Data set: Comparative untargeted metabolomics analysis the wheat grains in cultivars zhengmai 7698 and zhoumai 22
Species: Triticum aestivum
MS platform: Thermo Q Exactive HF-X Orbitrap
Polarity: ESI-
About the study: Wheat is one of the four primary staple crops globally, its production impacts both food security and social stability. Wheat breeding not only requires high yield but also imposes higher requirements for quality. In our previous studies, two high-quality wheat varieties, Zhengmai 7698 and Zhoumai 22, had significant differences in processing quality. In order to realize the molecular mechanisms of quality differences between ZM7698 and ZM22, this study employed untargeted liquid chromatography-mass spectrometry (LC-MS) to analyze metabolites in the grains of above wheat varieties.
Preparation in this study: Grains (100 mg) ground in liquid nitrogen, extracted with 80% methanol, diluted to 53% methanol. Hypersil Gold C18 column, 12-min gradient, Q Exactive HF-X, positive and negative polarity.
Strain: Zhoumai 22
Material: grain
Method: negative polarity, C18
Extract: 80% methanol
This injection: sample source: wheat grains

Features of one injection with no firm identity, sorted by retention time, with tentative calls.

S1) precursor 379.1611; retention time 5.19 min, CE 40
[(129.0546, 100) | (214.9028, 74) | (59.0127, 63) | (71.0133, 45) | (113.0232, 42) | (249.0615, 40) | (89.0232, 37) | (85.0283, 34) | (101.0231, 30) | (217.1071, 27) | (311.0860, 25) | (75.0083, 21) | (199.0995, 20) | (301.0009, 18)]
Not annotated. The spectrum may be mixed.

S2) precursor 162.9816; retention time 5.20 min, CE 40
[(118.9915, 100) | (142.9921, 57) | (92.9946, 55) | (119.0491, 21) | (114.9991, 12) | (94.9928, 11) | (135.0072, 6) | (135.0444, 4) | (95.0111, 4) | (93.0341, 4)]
Losses from the precursor: CO2 to 118.9915. The spectrum may be mixed.

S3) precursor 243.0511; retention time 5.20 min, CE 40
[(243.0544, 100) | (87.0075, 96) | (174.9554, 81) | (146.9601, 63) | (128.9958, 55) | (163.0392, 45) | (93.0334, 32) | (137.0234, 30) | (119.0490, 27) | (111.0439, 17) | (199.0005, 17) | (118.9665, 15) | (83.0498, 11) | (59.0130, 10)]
Unassigned. The spectrum may be mixed.

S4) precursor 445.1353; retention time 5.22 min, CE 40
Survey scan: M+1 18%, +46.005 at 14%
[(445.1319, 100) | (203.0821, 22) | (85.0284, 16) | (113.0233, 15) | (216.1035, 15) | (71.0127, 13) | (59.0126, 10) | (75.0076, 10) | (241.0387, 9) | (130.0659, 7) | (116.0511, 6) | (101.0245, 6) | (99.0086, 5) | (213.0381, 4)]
Ion formula probably C19H25O12-. This scan alone may not settle the call.
Peak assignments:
  445.1319 C19H25O12- precursor
  213.0381 C9H9O6-
  113.0233 C5H5O3-
  101.0245 C4H5O3-
  99.0086 C4H3O3-
  85.0284 C4H5O2-
  75.0076 C2H3O3-
  71.0127 C3H3O2-
  59.0126 C2H3O2-

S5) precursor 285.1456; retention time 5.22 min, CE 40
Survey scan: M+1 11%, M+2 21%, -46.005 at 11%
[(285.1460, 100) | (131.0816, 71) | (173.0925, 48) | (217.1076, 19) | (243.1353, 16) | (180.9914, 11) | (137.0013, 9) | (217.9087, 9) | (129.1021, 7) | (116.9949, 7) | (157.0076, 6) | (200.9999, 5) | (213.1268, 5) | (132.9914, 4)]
Tentative formulas, best first: C13H21N2O5- 0.81. If C13H21N2O5-: peaks explained: 217.1076 C10H17O5-, 173.0925 C7H13N2O3-, 131.0816 C5H11N2O2-, 129.1021 C6H13N2O-.

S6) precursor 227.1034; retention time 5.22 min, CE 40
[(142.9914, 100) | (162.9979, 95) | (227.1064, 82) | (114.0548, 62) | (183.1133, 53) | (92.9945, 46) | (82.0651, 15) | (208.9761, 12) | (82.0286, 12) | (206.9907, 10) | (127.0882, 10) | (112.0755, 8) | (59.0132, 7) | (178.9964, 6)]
Losses from the precursor: CO2 to 183.1133. The spectrum may be mixed.

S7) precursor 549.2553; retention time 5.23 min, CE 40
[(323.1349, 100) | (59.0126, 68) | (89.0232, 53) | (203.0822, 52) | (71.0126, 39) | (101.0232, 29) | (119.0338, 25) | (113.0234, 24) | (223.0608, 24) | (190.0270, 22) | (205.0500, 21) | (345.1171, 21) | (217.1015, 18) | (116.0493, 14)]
Ion formula probably C25H41O13-. The spectrum may be mixed.
Peak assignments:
  345.1171 C15H21O9-
  217.1015 C17H13-
  205.0500 C11H9O4-
  119.0338 C4H7O4-
  113.0234 C5H5O3-
  101.0232 C4H5O3-
  89.0232 C3H5O3-
  71.0126 C3H3O2-
  59.0126 C2H3O2-

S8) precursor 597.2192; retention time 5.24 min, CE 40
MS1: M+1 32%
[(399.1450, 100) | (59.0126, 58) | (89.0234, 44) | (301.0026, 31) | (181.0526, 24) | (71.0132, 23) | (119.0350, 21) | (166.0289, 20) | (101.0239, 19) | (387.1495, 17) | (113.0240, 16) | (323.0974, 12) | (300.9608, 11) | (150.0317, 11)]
Ion C28H37O14-, likely [M+HCOO]- of C27H36O12; structure open. Another ion of the same compound would help confirm this.
Peak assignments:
  301.0026 C7H9O13-
  150.0317 C8H6O3-•
  119.0350 C4H7O4-
  113.0240 C5H5O3-
  101.0239 C4H5O3-
  89.0234 C3H5O3-
  71.0132 C3H3O2-
  59.0126 C2H3O2-

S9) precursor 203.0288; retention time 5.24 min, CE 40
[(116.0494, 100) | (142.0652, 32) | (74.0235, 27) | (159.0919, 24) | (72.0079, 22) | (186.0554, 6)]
Not annotated. The spectrum may be mixed.

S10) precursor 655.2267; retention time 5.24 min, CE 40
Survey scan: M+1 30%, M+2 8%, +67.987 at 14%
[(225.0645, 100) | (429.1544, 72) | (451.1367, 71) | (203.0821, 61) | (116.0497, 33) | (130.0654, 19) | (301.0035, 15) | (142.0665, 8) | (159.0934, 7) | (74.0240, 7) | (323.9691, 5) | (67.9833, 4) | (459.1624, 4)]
Unassigned.

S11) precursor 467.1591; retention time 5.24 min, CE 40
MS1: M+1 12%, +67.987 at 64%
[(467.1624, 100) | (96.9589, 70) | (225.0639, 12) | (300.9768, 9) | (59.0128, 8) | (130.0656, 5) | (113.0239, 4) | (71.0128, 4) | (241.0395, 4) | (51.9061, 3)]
Unassigned.

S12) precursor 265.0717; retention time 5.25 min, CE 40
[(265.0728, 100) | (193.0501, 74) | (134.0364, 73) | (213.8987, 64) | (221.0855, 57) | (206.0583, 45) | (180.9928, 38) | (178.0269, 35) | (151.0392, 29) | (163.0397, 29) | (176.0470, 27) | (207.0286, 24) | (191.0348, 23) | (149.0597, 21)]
Unassigned. The spectrum may be mixed.

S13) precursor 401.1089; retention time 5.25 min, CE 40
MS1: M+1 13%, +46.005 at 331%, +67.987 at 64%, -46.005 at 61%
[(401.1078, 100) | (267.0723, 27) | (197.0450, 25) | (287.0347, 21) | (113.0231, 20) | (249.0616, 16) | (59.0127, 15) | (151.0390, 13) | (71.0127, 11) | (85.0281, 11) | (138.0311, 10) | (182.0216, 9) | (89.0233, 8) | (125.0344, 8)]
Ion formula C17H21O11-; adduct and structure open.
Peak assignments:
  401.1078 C17H21O11- precursor
  197.0450 C9H9O5-
  182.0216 C8H6O5-•
  151.0390 C8H7O3-
  138.0311 C7H6O3-•
  113.0231 C5H5O3-
  89.0233 C3H5O3-
  85.0281 C4H5O2-
  71.0127 C3H3O2-
  59.0127 C2H3O2-

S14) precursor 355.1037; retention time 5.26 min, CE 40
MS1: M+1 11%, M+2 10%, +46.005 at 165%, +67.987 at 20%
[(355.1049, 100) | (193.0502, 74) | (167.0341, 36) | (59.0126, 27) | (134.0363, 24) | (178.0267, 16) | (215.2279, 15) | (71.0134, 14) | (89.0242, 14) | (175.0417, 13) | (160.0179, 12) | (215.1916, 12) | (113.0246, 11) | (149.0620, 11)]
Losses from the precursor: C6H10O5 to 193.0502.

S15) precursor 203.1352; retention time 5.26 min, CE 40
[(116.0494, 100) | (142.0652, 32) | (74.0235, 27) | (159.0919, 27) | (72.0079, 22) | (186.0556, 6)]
No annotation. The spectrum may be mixed.
